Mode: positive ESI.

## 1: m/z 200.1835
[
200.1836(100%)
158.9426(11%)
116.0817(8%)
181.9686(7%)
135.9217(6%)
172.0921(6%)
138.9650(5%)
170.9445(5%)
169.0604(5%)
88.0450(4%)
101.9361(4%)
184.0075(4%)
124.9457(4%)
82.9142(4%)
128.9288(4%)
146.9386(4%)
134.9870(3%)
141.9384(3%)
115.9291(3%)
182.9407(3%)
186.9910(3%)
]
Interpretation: Not annotated. Eluted at 5.5 min.

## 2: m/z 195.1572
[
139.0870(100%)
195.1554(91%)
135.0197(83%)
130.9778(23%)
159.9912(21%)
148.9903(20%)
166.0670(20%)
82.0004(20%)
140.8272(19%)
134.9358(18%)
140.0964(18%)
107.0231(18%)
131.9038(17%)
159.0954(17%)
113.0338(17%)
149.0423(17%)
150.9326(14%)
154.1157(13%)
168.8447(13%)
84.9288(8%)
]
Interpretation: No annotation. Eluted at 5.5 min.

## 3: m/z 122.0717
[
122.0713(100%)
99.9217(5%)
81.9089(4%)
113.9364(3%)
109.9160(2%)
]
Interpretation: Reads as inorganic or metal-containing ion. This scan alone may not settle the call. Confidence 0.78. Eluted at 5.6 min.

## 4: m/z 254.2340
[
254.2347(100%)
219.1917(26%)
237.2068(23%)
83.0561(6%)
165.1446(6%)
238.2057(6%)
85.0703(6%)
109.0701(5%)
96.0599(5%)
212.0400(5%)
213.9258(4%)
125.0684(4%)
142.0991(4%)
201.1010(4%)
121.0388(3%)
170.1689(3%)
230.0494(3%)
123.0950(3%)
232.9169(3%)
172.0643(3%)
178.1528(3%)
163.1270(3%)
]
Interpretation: Mass differences fit NH3 to 237.2068. Eluted at 6.4 min.

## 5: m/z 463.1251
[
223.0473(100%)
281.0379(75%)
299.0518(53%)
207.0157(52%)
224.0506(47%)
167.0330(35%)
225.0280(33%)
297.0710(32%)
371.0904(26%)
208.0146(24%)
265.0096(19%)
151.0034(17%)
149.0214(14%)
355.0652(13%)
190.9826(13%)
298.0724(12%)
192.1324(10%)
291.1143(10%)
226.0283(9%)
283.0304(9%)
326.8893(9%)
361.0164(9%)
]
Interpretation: Tentative composition C22H23O11+. This ion alone may not settle the call. Some main peaks are unassigned, so the spectrum may be mixed. Eluted at 6.8 min.

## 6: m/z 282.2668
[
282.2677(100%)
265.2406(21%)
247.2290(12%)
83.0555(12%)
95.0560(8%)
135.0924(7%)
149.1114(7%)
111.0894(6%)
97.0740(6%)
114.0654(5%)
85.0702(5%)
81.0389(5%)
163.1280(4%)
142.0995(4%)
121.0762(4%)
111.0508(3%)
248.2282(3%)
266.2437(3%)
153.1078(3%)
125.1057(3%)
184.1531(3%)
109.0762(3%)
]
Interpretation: Mass differences fit H2O + NH3 to 247.2290. By mass alone: 109.0762 C6H9N2+. Eluted at 7.1 min.

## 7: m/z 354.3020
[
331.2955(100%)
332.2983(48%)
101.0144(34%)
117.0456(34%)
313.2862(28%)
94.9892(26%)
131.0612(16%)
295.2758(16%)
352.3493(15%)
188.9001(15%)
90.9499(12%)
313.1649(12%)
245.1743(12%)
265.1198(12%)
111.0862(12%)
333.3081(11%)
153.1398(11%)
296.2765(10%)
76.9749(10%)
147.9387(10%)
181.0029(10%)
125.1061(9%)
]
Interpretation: Tentative composition C21H40NO3+. Some main peaks are unassigned, so the spectrum may be mixed. Eluted at 7.3 min.

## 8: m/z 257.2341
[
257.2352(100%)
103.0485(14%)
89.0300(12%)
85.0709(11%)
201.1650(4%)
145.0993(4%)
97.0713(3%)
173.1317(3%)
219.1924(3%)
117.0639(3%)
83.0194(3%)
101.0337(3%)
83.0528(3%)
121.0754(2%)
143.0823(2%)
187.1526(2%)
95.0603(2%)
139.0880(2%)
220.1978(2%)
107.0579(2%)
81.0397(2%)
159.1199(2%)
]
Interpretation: No annotation. Eluted at 7.4 min.

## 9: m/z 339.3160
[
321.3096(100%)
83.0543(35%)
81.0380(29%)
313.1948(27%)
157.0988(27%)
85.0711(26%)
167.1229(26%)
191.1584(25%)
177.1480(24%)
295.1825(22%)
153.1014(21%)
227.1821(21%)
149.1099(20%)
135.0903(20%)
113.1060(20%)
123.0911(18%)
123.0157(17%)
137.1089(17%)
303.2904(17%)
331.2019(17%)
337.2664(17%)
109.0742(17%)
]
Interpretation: By mass alone: 123.0911 C7H11N2+. Eluted at 7.5 min.

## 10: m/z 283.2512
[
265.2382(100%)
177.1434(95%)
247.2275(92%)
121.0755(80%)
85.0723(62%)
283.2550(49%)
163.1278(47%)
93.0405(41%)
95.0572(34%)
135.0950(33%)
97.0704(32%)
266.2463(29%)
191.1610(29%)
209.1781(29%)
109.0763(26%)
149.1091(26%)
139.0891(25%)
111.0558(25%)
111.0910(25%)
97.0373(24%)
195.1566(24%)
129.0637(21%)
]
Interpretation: Mass differences fit H2O to 265.2382, 2 H2O to 247.2275. By mass alone: 111.0558 C5H7N2O+, 109.0763 C6H9N2+. Eluted at 7.5 min.

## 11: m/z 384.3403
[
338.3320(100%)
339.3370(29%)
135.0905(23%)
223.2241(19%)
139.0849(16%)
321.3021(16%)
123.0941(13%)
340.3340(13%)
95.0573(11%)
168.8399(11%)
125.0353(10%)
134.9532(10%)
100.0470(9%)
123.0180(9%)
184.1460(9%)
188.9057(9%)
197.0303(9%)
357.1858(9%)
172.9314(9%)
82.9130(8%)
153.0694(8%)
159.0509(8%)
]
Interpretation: Mass differences fit CH2O2 to 338.3320. By mass alone: 123.0180 C5H3N2O2+. Eluted at 7.6 min.

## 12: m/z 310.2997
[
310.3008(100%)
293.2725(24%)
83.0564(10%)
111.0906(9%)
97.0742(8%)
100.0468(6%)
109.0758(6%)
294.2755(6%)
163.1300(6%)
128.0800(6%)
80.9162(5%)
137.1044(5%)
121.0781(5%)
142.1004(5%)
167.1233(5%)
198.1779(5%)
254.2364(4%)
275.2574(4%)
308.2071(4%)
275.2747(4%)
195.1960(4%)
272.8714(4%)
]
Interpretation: Mass differences fit NH3 to 293.2725, C4H8 to 254.2364. By mass alone: 109.0758 C6H9N2+. Eluted at 7.7 min.

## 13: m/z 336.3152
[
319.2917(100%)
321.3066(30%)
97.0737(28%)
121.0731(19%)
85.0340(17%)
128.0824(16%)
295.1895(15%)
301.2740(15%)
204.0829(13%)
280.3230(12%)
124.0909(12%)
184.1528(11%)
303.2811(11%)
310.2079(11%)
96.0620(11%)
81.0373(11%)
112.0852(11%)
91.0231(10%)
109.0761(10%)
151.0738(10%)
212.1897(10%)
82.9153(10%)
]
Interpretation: By mass alone: 109.0761 C6H9N2+. Eluted at 7.8 min.

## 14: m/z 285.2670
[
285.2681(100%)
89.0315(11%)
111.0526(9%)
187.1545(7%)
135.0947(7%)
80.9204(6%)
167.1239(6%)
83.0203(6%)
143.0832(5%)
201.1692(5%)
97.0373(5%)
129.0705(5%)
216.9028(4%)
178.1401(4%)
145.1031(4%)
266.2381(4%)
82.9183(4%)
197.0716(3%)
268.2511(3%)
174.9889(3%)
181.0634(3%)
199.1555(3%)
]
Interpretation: Not annotated. Eluted at 8.0 min.

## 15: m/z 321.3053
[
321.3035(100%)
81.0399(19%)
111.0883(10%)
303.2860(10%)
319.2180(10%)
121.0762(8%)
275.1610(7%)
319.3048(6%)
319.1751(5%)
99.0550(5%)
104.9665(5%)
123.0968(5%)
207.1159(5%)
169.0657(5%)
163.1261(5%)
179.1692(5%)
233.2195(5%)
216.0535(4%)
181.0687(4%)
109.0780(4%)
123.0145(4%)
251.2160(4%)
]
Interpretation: By mass alone: 121.0762 C7H9N2+, 99.0550 C4H7N2O+. Eluted at 8.3 min.

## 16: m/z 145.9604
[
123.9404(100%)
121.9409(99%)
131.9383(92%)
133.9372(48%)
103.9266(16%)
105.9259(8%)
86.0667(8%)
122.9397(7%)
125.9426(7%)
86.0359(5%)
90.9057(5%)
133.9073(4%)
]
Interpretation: Reads as inorganic or metal-containing ion. Confidence 0.80. Eluted at 8.5 min.

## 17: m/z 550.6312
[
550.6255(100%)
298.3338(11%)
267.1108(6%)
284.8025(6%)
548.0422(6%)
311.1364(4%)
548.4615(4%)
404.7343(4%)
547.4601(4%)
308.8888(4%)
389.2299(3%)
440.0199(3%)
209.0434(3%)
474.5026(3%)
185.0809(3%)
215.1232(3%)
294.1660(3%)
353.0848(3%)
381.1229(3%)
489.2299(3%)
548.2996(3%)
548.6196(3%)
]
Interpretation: Tentative composition C38H80N+. This scan alone may not settle the call. Eluted at 8.5 min.

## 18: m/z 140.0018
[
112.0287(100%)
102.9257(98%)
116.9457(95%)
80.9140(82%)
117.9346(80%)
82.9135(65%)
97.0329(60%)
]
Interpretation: Reads as inorganic or metal-containing ion. Confidence 0.65. Eluted at 8.5 min.

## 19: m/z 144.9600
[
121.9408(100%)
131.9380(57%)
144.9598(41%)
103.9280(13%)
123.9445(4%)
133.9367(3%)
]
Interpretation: Reads as inorganic or metal-containing ion. Confidence 0.80. Eluted at 8.7 min.

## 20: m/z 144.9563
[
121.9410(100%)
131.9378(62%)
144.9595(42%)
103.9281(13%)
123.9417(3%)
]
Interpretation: Reads as inorganic or metal-containing ion. Confidence 0.80. Eluted at 9.1 min.

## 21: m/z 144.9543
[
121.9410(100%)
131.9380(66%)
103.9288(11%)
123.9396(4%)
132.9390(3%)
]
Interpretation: Reads as inorganic or metal-containing ion. Confidence 0.80. Eluted at 9.1 min.

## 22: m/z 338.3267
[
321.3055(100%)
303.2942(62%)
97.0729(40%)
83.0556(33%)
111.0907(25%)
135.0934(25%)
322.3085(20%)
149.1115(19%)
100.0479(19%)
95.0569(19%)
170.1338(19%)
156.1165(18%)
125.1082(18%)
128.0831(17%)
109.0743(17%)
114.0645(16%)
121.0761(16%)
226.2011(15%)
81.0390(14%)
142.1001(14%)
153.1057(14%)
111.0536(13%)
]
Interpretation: By mass alone: 121.0761 C7H9N2+. Eluted at 9.1 min.

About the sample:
Mass spectrometer: maXis
Run type: blank
Dataset: 20200205 FecalKit LCMS Evaluation
